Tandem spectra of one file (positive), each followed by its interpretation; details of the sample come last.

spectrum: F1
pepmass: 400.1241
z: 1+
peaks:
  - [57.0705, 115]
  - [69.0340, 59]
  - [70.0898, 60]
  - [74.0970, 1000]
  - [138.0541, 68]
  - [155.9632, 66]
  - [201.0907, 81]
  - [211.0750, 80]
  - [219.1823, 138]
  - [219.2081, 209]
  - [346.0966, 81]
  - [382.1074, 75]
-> Fragments with one fitting formula: 74.0970 C4H12N+, 69.0340 C4H5O+, 57.0705 C4H9+. RT 1.5 min.

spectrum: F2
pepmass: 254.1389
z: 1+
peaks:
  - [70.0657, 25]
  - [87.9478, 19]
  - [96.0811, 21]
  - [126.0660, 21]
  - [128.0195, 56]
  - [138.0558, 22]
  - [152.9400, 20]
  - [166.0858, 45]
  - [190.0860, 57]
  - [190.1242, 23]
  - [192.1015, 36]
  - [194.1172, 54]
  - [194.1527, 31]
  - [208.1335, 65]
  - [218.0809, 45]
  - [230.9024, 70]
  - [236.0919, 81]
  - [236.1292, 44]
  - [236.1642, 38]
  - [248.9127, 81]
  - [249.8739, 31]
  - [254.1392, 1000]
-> Best ion formula, uncertain: C13H20NO4+. RT 0.9 min.

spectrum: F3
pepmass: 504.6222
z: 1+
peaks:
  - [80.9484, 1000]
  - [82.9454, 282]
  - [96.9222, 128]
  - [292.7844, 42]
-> Reads as inorganic or metal-containing ion. Estimated probability 0.80. RT 0.7 min.

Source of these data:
Source given for the study: environmental samples
Mass spectrometer: Q Exactive
Setting: shipboard incubation experiment
Material: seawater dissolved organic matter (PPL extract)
Method: LC-MS/MS positive mode, Q Exactive
Dataset: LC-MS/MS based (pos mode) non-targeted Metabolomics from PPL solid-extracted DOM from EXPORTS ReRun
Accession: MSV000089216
